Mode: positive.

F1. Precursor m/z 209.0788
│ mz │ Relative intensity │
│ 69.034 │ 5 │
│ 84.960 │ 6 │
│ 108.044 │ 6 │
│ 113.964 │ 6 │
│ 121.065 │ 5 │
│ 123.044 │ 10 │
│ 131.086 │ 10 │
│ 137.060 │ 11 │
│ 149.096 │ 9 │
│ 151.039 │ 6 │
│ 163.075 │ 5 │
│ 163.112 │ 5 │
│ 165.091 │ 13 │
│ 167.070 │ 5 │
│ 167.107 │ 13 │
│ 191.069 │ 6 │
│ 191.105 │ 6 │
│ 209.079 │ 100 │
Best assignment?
Mass differences fit H2O to 191.069. Fragments with one fitting formula: 137.060 C8H9O2+, 69.034 C4H5O+. Retention time: 2.6 min.

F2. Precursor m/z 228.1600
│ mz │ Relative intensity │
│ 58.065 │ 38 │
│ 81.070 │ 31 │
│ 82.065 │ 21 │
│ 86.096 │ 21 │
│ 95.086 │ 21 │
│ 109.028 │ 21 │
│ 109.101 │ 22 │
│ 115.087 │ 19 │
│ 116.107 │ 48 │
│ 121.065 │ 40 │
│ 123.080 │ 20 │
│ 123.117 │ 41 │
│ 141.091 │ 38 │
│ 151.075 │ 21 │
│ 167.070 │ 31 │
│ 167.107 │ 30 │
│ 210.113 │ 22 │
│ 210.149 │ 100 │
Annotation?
Best ion formula, uncertain: C12H22NO3+. Retention time: 2.6 min.
Peak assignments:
m/z 58.065 C3H8N+
m/z 81.070 C6H9+
m/z 82.065 C5H8N+
m/z 86.096 C5H12N+
m/z 95.086 C7H11+
m/z 109.028 C6H5O2+
m/z 109.101 C8H13+
m/z 116.107 C6H14NO+
m/z 121.065 C8H9O+
m/z 123.080 C8H11O+
m/z 123.117 C9H15+
m/z 141.091 C8H13O2+ (loss of C4H9NO)
m/z 151.075 C9H11O2+ (loss of C3H11NO)
m/z 167.107 C10H15O2+ (loss of C2H7NO)
m/z 210.149 C12H20NO2+ (loss of H2O)

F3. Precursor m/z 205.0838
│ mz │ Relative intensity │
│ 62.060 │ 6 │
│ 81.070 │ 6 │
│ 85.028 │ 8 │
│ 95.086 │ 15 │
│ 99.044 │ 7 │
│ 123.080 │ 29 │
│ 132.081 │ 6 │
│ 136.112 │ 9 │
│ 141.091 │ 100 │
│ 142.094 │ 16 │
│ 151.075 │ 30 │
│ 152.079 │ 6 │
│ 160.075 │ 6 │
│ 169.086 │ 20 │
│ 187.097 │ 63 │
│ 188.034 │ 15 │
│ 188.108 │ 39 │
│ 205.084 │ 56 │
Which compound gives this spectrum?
Best ion formula, uncertain: C10H14NaO3+. A better scan would help confirm this. Retention time: 2.6 min.
Peak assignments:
m/z 81.070 C6H9+
m/z 85.028 C4H5O2+
m/z 95.086 C7H11+
m/z 99.044 C5H7O2+
m/z 123.080 C8H11O+ (loss of C2H3NaO2)
m/z 141.091 C8H13O2+ (loss of C2HNaO)
m/z 151.075 C9H11O2+ (loss of CH3NaO)
m/z 169.086 C9H13O3+ (loss of CHNa)
m/z 205.084 C10H14NaO3+ (precursor)

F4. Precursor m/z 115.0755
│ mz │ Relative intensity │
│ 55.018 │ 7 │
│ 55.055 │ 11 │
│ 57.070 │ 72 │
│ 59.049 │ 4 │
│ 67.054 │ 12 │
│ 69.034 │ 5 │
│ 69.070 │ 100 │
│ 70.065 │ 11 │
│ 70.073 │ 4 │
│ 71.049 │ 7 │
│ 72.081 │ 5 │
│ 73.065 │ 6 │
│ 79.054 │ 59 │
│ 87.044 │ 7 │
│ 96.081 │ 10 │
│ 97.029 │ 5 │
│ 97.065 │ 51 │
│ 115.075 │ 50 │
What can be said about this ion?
Mass differences fit H2O to 97.065, 2 H2O to 79.054, CH2O2 to 69.070, C2H4O2 to 55.055. Fragments with one fitting formula: 97.065 C6H9O+, 87.044 C4H7O2+, 73.065 C4H9O+, 71.049 C4H7O+, 70.065 C4H8N+, 69.070 C5H9+, 69.034 C4H5O+, 67.054 C5H7+, 57.070 C4H9+, 55.055 C4H7+, 55.018 C3H3O+. Retention time: 2.6 min.

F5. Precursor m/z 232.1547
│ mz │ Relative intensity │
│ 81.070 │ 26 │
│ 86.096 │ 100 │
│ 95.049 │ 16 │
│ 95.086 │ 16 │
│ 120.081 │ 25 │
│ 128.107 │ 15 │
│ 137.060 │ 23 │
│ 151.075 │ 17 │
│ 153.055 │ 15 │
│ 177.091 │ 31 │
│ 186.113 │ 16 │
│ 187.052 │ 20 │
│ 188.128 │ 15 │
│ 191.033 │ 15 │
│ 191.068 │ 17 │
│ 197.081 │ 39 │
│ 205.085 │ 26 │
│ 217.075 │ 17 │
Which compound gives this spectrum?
Best ion formula, uncertain: C11H22NO4+. Retention time: 2.6 min.
Peak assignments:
m/z 81.070 C6H9+
m/z 86.096 C5H12N+
m/z 95.049 C6H7O+
m/z 95.086 C7H11+
m/z 120.081 C8H10N+
m/z 128.107 C7H14NO+
m/z 137.060 C8H9O2+ (loss of C3H13NO2)
m/z 151.075 C9H11O2+ (loss of C2H11NO2)
m/z 186.113 C9H16NO3+ (loss of C2H6O)
m/z 188.128 C9H18NO3+ (loss of C2H4O)

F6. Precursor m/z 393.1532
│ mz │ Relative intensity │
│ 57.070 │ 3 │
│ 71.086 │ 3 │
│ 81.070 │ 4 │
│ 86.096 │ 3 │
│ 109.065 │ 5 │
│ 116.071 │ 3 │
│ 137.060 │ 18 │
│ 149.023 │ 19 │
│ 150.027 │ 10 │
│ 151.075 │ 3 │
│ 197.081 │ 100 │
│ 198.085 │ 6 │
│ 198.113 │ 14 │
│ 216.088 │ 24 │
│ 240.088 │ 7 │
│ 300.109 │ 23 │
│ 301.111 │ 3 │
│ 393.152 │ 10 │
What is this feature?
Best ion formula, uncertain: C20H25O8+. A better scan would help confirm this. Retention time: 2.6 min.
Peak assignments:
m/z 81.070 C6H9+
m/z 109.065 C7H9O+
m/z 137.060 C8H9O2+
m/z 149.023 C8H5O3+
m/z 197.081 C10H13O4+
m/z 393.152 C20H25O8+ (precursor)

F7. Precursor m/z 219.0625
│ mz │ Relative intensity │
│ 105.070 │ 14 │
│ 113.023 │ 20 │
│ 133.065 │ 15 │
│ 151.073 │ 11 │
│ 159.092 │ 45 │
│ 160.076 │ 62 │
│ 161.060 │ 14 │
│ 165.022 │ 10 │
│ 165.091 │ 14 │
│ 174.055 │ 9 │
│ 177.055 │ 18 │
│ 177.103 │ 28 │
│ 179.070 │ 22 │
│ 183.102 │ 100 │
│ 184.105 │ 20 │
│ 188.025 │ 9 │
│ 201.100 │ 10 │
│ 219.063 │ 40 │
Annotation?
Best ion formula, uncertain: C10H12NaO4+. A better scan would help confirm this. Much of the strong signal is not assigned to this ion. Retention time: 2.6 min.

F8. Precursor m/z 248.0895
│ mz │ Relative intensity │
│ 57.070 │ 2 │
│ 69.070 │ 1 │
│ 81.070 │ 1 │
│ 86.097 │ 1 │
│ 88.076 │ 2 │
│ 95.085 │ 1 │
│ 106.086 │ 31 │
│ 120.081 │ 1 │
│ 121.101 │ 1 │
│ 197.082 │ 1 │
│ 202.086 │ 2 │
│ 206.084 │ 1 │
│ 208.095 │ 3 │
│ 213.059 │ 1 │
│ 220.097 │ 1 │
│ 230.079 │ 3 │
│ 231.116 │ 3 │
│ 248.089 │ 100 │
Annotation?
Likely formula C11H15NO4 ([M+Na]+, ion C11H15NNaO4+). Retention time: 2.7 min.
Peak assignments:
m/z 57.070 C4H9+
m/z 86.097 C5H12N+
m/z 88.076 C4H10NO+
m/z 106.086 C4H12NO2+
m/z 197.082 C10H13O4+ (loss of CH2NNa)
m/z 230.079 C11H13NNaO3+ (loss of H2O)
m/z 248.089 C11H15NNaO4+ (precursor)

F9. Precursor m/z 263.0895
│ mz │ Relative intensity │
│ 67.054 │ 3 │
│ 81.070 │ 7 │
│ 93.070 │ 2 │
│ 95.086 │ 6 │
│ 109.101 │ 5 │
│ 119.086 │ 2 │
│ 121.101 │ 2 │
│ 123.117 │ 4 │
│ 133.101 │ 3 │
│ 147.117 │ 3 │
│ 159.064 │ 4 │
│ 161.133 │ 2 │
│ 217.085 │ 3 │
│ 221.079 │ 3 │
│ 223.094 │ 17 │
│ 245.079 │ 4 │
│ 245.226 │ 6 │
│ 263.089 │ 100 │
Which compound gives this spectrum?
Tentative formulas, best first: C12H16NaO5+, score 0.24. Mass differences fit H2O to 245.079, C2H2O to 221.079, CH2O2 to 217.085. Fragments with one fitting formula: 133.101 C10H13+, 123.117 C9H15+, 119.086 C9H11+, 109.101 C8H13+, 95.086 C7H11+, 93.070 C7H9+, 81.070 C6H9+, 67.054 C5H7+. Retention time: 2.7 min.

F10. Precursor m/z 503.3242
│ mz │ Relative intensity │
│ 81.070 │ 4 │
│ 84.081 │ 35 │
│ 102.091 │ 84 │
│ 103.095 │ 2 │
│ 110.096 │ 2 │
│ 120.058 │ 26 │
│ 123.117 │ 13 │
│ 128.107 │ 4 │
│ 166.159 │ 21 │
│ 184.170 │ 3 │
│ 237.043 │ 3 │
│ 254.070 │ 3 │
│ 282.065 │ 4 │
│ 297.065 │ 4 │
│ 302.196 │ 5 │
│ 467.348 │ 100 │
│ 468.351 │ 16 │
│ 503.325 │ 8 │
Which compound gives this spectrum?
Mass differences fit HCl to 467.348. Fragments with one fitting formula: 166.159 C11H20N+, 123.117 C9H15+, 102.091 C5H12NO+, 84.081 C5H10N+. Commonly read as 84.081 (lysine or pipecolate immonium), though other structures fit. Retention time: 2.7 min.

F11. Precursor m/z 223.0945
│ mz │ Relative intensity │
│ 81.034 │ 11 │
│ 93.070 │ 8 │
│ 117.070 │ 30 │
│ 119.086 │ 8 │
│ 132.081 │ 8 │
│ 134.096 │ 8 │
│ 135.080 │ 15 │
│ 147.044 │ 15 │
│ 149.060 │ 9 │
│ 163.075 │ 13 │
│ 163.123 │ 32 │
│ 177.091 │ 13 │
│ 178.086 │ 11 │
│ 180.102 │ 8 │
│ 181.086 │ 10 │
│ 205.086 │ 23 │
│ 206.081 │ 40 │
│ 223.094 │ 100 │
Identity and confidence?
Best ion formula, uncertain: C10H16NaO4+. A better scan would help confirm this. Retention time: 2.7 min.

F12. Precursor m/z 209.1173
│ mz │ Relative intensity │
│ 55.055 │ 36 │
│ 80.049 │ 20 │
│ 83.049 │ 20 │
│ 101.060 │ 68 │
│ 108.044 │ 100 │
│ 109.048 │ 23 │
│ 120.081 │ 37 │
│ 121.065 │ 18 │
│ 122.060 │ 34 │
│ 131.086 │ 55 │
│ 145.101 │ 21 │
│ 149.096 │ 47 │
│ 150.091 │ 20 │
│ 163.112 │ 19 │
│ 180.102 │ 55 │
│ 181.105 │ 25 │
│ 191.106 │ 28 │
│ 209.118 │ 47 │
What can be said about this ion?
Mass differences fit H2O to 191.106, CH2O2 to 163.112, C2H4O2 to 149.096, CH2O2 + H2O to 145.101. Fragments with one fitting formula: 163.112 C11H15O+, 149.096 C10H13O+, 145.101 C11H13+, 131.086 C10H11+, 121.065 C8H9O+, 101.060 C5H9O2+, 83.049 C5H7O+, 55.055 C4H7+. Retention time: 2.7 min.

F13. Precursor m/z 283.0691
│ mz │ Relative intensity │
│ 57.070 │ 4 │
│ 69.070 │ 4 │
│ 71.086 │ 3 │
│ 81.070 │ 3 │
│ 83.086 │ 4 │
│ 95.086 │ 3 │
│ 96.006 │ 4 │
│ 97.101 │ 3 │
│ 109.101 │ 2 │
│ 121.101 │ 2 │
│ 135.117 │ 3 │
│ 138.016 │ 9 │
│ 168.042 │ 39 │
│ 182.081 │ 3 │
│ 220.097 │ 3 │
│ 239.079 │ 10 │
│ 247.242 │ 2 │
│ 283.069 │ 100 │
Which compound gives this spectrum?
Best ion formula, uncertain: C13H12N2NaO4+. Retention time: 2.7 min.
Peak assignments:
m/z 69.070 C5H9+
m/z 81.070 C6H9+
m/z 96.006 C2H3NNaO2+
m/z 138.016 C4H5NNaO3+
m/z 168.042 C9H7NNaO+
m/z 239.079 C12H12N2NaO2+ (loss of CO2)
m/z 283.069 C13H12N2NaO4+ (precursor)

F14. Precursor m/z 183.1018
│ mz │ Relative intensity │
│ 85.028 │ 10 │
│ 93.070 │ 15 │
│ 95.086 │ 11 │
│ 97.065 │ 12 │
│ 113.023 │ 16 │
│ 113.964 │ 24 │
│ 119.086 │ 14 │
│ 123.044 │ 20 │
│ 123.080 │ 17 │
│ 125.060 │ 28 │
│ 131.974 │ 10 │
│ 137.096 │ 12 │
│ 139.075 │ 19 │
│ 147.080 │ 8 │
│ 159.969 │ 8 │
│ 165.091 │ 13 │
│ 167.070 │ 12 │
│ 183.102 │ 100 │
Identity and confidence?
Likely formula C10H14O3 ([M+H]+, ion C10H15O3+). Retention time: 2.7 min.
Peak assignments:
m/z 85.028 C4H5O2+ (loss of C6H10O)
m/z 93.070 C7H9+ (loss of C3H6O3)
m/z 95.086 C7H11+ (loss of C3H4O3)
m/z 97.065 C6H9O+ (loss of C4H6O2)
m/z 113.023 C5H5O3+ (loss of C5H10)
m/z 119.086 C9H11+ (loss of CH2O2 + H2O)
m/z 123.044 C7H7O2+ (loss of C3H8O)
m/z 123.080 C8H11O+ (loss of C2H4O2)
m/z 125.060 C7H9O2+ (loss of C3H6O)
m/z 137.096 C9H13O+ (loss of CH2O2)
m/z 139.075 C8H11O2+ (loss of C2H4O)
m/z 147.080 C10H11O+ (loss of 2 H2O)
m/z 165.091 C10H13O2+ (loss of H2O)
m/z 167.070 C9H11O3+ (loss of CH4)
m/z 183.102 C10H15O3+ (precursor)

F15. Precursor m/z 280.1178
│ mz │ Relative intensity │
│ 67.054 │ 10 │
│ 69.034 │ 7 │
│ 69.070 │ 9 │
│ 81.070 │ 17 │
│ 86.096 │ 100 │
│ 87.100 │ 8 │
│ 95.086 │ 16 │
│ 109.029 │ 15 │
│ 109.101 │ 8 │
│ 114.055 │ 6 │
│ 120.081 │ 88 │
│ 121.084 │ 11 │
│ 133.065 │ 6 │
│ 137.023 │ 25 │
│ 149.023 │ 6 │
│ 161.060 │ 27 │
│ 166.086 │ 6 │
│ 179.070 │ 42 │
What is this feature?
Best ion formula, uncertain: C14H18NO5+. Retention time: 2.7 min.
Peak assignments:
m/z 67.054 C5H7+
m/z 69.034 C4H5O+
m/z 69.070 C5H9+
m/z 81.070 C6H9+
m/z 86.096 C5H12N+
m/z 95.086 C7H11+
m/z 109.029 C6H5O2+
m/z 109.101 C8H13+
m/z 114.055 C5H8NO2+
m/z 120.081 C8H10N+
m/z 133.065 C9H9O+
m/z 137.023 C7H5O3+
m/z 149.023 C8H5O3+
m/z 161.060 C10H9O2+
m/z 166.086 C9H12NO2+
m/z 179.070 C10H11O3+

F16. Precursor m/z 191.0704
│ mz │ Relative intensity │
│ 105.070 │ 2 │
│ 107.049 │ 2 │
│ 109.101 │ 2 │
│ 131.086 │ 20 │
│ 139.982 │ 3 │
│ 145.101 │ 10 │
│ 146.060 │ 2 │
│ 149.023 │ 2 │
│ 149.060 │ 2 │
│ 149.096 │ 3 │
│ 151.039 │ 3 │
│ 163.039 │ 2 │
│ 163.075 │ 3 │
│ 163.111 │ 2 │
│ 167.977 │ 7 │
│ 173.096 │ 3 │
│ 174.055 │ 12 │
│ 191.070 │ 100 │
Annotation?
Composition C11H11O3+; not identified further. A better scan would help confirm this. Retention time: 2.7 min.

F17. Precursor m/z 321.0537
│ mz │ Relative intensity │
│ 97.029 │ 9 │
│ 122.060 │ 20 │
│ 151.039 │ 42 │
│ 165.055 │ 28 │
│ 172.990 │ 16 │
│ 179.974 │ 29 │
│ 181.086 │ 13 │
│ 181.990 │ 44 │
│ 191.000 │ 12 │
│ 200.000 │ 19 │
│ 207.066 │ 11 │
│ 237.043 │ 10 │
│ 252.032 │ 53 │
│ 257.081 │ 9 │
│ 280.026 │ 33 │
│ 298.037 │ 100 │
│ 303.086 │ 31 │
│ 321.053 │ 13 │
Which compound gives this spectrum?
Reads as iron adduct ion (FeC13H17N2O4+). Retention time: 2.7 min.

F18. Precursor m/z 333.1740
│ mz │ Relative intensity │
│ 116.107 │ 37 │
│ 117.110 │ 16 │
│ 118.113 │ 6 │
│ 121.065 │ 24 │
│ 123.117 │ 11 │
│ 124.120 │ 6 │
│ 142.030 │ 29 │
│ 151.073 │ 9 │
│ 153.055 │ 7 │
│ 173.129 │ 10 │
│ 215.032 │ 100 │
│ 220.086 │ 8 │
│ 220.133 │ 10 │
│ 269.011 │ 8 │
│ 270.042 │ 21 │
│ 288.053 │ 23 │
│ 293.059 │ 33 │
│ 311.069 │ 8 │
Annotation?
Fragments with one fitting formula: 173.129 C8H17N2O2+, 123.117 C9H15+, 121.065 C8H9O+, 116.107 C6H14NO+. Retention time: 2.8 min.

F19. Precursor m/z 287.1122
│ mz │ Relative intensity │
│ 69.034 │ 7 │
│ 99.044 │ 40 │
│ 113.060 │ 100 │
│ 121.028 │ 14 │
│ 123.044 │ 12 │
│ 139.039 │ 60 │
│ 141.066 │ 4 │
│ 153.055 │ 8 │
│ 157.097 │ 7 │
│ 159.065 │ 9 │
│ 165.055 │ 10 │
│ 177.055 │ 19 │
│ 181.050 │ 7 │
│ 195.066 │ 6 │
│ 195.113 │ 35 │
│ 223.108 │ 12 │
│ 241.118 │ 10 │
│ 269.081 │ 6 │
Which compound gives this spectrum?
Likely formula C13H18O7 ([M+H]+, ion C13H19O7+). Retention time: 2.8 min.
Peak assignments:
m/z 69.034 C4H5O+
m/z 99.044 C5H7O2+
m/z 113.060 C6H9O2+
m/z 121.028 C7H5O2+
m/z 123.044 C7H7O2+
m/z 139.039 C7H7O3+
m/z 153.055 C8H9O3+
m/z 159.065 C7H11O4+
m/z 165.055 C9H9O3+
m/z 177.055 C10H9O3+
m/z 181.050 C9H9O4+
m/z 195.066 C10H11O4+ (loss of C3H8O3)

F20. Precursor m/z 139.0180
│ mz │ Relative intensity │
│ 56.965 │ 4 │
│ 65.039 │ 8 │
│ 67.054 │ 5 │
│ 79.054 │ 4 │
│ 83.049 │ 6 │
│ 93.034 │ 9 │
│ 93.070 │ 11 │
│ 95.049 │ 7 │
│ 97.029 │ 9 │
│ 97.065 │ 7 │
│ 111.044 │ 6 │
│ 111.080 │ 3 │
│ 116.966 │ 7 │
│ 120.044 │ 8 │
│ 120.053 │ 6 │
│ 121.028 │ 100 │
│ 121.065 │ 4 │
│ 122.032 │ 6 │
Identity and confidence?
Fragments with one fitting formula: 65.039 C5H5+. Retention time: 2.8 min.

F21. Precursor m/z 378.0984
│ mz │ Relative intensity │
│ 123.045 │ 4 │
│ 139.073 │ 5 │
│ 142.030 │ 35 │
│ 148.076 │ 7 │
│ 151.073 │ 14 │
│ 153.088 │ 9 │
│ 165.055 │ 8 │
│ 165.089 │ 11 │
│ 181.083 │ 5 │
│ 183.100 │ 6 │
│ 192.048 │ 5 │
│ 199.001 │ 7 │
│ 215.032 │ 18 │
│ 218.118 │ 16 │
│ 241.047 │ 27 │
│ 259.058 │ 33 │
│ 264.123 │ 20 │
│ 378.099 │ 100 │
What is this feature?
Tentative formulas, best first: C16H21NNaO6S+, score 0.19. Fragments with one fitting formula: 123.045 C7H7O2+. Retention time: 2.8 min.

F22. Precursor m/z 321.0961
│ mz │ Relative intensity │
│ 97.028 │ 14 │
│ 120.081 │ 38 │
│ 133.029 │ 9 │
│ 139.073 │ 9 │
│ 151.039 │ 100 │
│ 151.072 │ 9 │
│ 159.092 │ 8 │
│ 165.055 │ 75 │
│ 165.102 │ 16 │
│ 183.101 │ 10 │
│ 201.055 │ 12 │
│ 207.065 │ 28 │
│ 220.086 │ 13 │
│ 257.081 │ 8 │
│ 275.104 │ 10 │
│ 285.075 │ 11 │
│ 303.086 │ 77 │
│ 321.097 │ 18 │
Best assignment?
Mass differences fit H2O to 303.086, 2 H2O to 285.075. Fragments with one fitting formula: 165.102 C9H13N2O+, 159.092 C10H11N2+, 120.081 C8H10N+, 97.028 C5H5O2+. Commonly read as 120.081 (phenylalanine immonium), though other structures fit. Retention time: 2.8 min.

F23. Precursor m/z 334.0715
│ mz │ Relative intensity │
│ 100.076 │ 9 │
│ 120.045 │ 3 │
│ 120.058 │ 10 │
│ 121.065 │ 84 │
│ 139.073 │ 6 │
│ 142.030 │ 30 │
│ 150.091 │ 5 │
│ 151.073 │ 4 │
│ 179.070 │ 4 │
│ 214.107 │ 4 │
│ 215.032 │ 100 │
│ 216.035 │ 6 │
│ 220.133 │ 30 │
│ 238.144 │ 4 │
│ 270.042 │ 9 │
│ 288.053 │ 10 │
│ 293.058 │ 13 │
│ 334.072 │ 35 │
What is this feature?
Fragments with one fitting formula: 121.065 C8H9O+, 100.076 C5H10NO+. Retention time: 2.8 min.

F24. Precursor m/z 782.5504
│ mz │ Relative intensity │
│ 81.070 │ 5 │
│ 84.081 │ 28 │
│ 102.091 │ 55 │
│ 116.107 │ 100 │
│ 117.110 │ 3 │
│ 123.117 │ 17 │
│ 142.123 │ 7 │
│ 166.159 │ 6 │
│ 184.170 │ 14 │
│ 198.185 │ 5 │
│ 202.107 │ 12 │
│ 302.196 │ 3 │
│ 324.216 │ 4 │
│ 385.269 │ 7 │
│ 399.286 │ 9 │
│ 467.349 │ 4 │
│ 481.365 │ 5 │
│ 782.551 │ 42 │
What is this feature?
Fragments with one fitting formula: 166.159 C11H20N+, 142.123 C8H16NO+, 123.117 C9H15+, 116.107 C6H14NO+, 102.091 C5H12NO+, 84.081 C5H10N+, 81.070 C6H9+. Commonly read as 84.081 (lysine or pipecolate immonium), though other structures fit. Retention time: 2.8 min.

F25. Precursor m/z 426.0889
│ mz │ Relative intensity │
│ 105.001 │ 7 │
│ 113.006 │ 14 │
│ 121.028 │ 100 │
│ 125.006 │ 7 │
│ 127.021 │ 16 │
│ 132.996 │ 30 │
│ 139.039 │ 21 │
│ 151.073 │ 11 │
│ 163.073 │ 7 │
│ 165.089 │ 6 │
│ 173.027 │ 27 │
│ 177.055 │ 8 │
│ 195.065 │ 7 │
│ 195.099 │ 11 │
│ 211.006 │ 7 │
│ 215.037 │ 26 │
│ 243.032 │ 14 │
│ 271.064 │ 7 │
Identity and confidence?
Likely formula C15H20O9S2 ([M+NH4]+, ion C15H24NO9S2+). Retention time: 2.9 min.
Peak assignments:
m/z 105.001 C3H5O2S+
m/z 113.006 C5H5OS+
m/z 121.028 C7H5O2+
m/z 125.006 C6H5OS+
m/z 127.021 C6H7OS+
m/z 132.996 C4H5O3S+
m/z 139.039 C7H7O3+
m/z 173.027 C7H9O3S+
m/z 177.055 C10H9O3+
m/z 195.065 C10H11O4+
m/z 211.006 C9H7O4S+
m/z 215.037 C9H11O4S+
m/z 243.032 C10H11O5S+
m/z 271.064 C12H15O5S+

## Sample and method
Source: Alternaria
Mass spectrometer: Q Exactive
Sample metadata: material: fungal culture extract; method: C18 reverse phase, positive ESI, Q Exactive; extract: ethyl acetate; time: 3 weeks
Data set: Chemical and Genetic Fungal Diversity
MassIVE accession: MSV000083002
